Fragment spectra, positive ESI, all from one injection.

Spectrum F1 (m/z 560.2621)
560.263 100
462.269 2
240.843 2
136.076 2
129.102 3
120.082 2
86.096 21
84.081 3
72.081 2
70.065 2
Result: Low-mass fragments fit 136.076 C8H10NO+, 86.096 C5H12N+, 84.081 C5H10N+, 72.081 C4H10N+, 70.065 C4H8N+. Often a marker: 86.096 (leucine or isoleucine immonium); isomers are possible. Formula: undetermined. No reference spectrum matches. Eluted at 4.4 min.

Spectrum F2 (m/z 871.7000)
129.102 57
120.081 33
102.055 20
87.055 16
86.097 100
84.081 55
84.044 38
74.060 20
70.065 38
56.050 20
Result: Low-mass fragments fit 120.081 C8H10N+, 102.055 C4H8NO2+, 87.055 C3H7N2O+, 86.097 C5H12N+, 84.081 C5H10N+, 84.044 C4H6NO+, 74.060 C3H8NO+, 70.065 C4H8N+, 56.050 C3H6N+. Often a marker: 120.081 (phenylalanine immonium), 86.097 (leucine or isoleucine immonium), 84.081 (lysine or pipecolate immonium); isomers are possible. Formula: undetermined. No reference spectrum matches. Eluted at 4.3 min.

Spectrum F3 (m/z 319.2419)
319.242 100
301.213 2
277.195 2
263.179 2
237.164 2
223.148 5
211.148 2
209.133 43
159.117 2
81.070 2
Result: Tentative composition C24H31+. Estimated probability 0.69. Eluted at 4.5 min.
Peaks: 319.242 = C24H31+ precursor; 277.195 = C21H25+; 263.179 = C20H23+; 237.164 = C18H21+; 223.148 = C17H19+; 211.148 = C16H19+; 209.133 = C16H17+; 159.117 = C12H15+; 81.070 = C6H9+

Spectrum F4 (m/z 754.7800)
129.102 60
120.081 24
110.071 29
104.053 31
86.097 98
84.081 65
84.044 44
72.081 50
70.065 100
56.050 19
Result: Low-mass fragments fit 120.081 C8H10N+, 86.097 C5H12N+, 84.081 C5H10N+, 84.044 C4H6NO+, 72.081 C4H10N+, 70.065 C4H8N+, 56.050 C3H6N+. Often a marker: 120.081 (phenylalanine immonium), 86.097 (leucine or isoleucine immonium), 84.081 (lysine or pipecolate immonium); isomers are possible. Formula candidates: C52H100NO+ 0.65. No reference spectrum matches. Eluted at 4.5 min.

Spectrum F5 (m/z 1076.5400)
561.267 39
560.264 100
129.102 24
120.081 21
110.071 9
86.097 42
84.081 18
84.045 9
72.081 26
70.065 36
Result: Low-mass fragments fit 120.081 C8H10N+, 110.071 C5H8N3+, 86.097 C5H12N+, 84.081 C5H10N+, 84.045 C4H6NO+, 72.081 C4H10N+, 70.065 C4H8N+. Often a marker: 120.081 (phenylalanine immonium), 86.097 (leucine or isoleucine immonium), 84.081 (lysine or pipecolate immonium); isomers are possible. Formula: undetermined. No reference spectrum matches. Eluted at 4.4 min.

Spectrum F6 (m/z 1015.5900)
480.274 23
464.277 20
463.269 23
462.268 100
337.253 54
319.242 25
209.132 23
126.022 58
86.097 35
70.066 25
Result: Low-mass fragments fit 86.097 C5H12N+, 70.066 C4H8N+. Often a marker: 86.097 (leucine or isoleucine immonium), 70.066 (proline immonium); isomers are possible. Formula: undetermined. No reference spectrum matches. Eluted at 4.4 min.

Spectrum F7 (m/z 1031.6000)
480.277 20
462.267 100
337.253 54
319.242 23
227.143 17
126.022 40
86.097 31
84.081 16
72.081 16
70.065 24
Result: Low-mass fragments fit 86.097 C5H12N+, 84.081 C5H10N+, 72.081 C4H10N+, 70.065 C4H8N+. Often a marker: 86.097 (leucine or isoleucine immonium), 84.081 (lysine or pipecolate immonium), 70.065 (proline immonium); isomers are possible. Formula: undetermined. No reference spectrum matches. Eluted at 4.6 min.

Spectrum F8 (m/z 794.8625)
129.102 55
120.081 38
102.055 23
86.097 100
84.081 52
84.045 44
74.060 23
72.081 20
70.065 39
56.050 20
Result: Low-mass fragments fit 120.081 C8H10N+, 102.055 C4H8NO2+, 86.097 C5H12N+, 84.081 C5H10N+, 84.045 C4H6NO+, 74.060 C3H8NO+, 72.081 C4H10N+, 70.065 C4H8N+, 56.050 C3H6N+. Often a marker: 120.081 (phenylalanine immonium), 86.097 (leucine or isoleucine immonium), 84.081 (lysine or pipecolate immonium); isomers are possible. Formula: undetermined. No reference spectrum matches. Eluted at 4.3 min.

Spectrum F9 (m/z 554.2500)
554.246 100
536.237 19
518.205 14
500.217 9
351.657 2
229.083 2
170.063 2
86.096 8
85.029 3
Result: Low-mass fragments fit 86.096 C5H12N+, 85.029 C4H5O2+. Often a marker: 86.096 (leucine or isoleucine immonium); isomers are possible. Formula candidates: C29H36N3O8+ 0.22. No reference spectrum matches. Eluted at 4.7 min.

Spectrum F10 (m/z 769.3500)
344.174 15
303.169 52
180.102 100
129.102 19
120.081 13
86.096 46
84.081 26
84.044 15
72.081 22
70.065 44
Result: Low-mass fragments fit 120.081 C8H10N+, 86.096 C5H12N+, 84.081 C5H10N+, 84.044 C4H6NO+, 72.081 C4H10N+, 70.065 C4H8N+. Often a marker: 86.096 (leucine or isoleucine immonium), 84.081 (lysine or pipecolate immonium), 70.065 (proline immonium); isomers are possible. Formula: undetermined. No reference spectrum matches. Eluted at 4.4 min.

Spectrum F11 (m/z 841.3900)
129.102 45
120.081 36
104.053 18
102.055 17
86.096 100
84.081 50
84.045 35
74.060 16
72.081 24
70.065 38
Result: Low-mass fragments fit 120.081 C8H10N+, 102.055 C4H8NO2+, 86.096 C5H12N+, 84.081 C5H10N+, 84.045 C4H6NO+, 74.060 C3H8NO+, 72.081 C4H10N+, 70.065 C4H8N+. Often a marker: 120.081 (phenylalanine immonium), 86.096 (leucine or isoleucine immonium), 84.081 (lysine or pipecolate immonium); isomers are possible. Formula: undetermined. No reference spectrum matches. Eluted at 4.4 min.

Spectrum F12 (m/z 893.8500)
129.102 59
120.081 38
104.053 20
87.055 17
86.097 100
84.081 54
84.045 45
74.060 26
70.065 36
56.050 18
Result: Low-mass fragments fit 120.081 C8H10N+, 87.055 C3H7N2O+, 86.097 C5H12N+, 84.081 C5H10N+, 84.045 C4H6NO+, 74.060 C3H8NO+, 70.065 C4H8N+, 56.050 C3H6N+. Often a marker: 120.081 (phenylalanine immonium), 86.097 (leucine or isoleucine immonium), 84.081 (lysine or pipecolate immonium); isomers are possible. Formula: undetermined. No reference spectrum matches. Eluted at 4.3 min.

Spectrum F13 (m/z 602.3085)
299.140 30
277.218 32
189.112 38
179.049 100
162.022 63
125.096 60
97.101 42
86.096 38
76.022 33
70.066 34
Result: Tentative composition C28H48N3O9S+. Class: Carboxylic acids and derivatives. A better scan would help confirm this. Estimated probability 0.80. Eluted at 4.4 min.
Peaks: 189.112 = C9H17O4+; 162.022 = C5H8NO3S+; 125.096 = C8H13O+; 97.101 = C7H13+; 86.096 = C5H12N+; 76.022 = C2H6NS+; 70.066 = C4H8N+

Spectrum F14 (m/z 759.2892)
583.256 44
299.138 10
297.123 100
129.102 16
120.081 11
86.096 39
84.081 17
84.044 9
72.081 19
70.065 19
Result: Tentative composition C39H43N4O12+. Class: Tetrapyrroles and derivatives. Estimated probability 0.75. Eluted at 4.4 min.
Peaks: 583.256 = C33H35N4O6+; 299.138 = C17H19N2O3+; 297.123 = C17H17N2O3+; 120.081 = C8H10N+; 86.096 = C5H12N+; 84.081 = C5H10N+; 84.044 = C4H6NO+; 72.081 = C4H10N+; 70.065 = C4H8N+

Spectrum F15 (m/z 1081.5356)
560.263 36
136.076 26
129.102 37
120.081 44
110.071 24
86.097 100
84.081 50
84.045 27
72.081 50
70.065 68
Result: Low-mass fragments fit 136.076 C8H10NO+, 120.081 C8H10N+, 110.071 C5H8N3+, 86.097 C5H12N+, 84.081 C5H10N+, 84.045 C4H6NO+, 72.081 C4H10N+, 70.065 C4H8N+. Often a marker: 136.076 (tyrosine immonium), 120.081 (phenylalanine immonium), 110.071 (histidine immonium); isomers are possible. Formula: undetermined. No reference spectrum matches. Eluted at 4.6 min.

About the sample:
Organism: Mus musculus
MS platform: Q Exactive
Study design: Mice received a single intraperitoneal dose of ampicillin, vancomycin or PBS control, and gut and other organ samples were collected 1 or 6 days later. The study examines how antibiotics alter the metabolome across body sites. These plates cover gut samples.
Extract: methanol-water (1:1)
Material: duodenum
Method: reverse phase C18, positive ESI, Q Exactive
Title: ABX 3D Mouse Plates 1-16
